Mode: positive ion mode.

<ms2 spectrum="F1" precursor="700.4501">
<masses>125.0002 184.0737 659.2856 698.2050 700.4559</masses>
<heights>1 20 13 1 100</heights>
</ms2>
Best ion formula, uncertain: C35H68NNaO9P+. This ion alone may not settle the call. Observed at 171 s.

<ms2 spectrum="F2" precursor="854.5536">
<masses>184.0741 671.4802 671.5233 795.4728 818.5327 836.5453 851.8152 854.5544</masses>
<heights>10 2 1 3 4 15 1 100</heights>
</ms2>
Best ion formula, uncertain: C46H81NO11P+. Observed at 172 s.
Fragment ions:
m/z 854.5544 precursor
m/z 836.5453 C46H79NO10P+ (H2O lost)
m/z 818.5327 C46H77NO9P+ (2 H2O lost)
m/z 671.4802 C41H68O5P+ (C5H13NO6 lost)
m/z 184.0741 C5H15NO4P+

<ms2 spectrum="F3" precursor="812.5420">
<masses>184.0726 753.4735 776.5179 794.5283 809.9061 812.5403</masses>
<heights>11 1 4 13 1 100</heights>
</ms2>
Best ion formula, uncertain: C44H79NO10P+. A better scan would help confirm this. Observed at 184 s.

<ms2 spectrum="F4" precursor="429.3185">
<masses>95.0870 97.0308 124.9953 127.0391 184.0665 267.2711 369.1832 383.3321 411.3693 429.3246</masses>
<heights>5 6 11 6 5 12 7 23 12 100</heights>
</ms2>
Best ion formula, uncertain: C24H45O6+. A better scan would help confirm this. Observed at 178 s.

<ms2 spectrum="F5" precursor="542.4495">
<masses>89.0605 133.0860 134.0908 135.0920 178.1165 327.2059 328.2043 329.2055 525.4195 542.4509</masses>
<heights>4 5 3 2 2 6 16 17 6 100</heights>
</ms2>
By mass alone: 135.0920 C8H11N2+, 89.0605 C4H9O2+. Possible markers: 89.0605 (polyethylene glycol unit). Observed at 146 s.

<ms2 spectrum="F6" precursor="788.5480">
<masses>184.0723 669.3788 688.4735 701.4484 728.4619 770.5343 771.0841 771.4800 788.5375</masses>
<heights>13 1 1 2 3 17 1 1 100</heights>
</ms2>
Best ion formula, uncertain: C42H79NO10P+. Observed at 181 s.
Fragment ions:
m/z 788.5375 precursor
m/z 770.5343 C42H77NO9P+ (H2O lost)
m/z 728.4619 C39H69O10P+•
m/z 184.0723 C9H12O4+•

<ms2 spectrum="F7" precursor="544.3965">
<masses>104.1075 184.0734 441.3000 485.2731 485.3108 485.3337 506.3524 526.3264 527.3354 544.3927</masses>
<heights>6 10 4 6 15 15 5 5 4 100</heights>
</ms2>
By mass alone: 104.1075 C5H14NO+. Possible markers: 104.1075 (choline). Observed at 176 s.

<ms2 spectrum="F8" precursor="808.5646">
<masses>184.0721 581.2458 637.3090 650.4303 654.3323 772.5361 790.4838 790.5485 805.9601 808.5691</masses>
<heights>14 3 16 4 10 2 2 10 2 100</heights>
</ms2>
Best ion formula, uncertain: C42H83NO11P+. A better scan would help confirm this. Observed at 159 s.

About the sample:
Source: Rattus norvegicus
Sample metadata: genotype: low capacity runner; material: plasma; treatment: ad libitum feeding; feeding state: Fed; method: reversed phase LC-QTOF; time: 52 weeks of diet
Title: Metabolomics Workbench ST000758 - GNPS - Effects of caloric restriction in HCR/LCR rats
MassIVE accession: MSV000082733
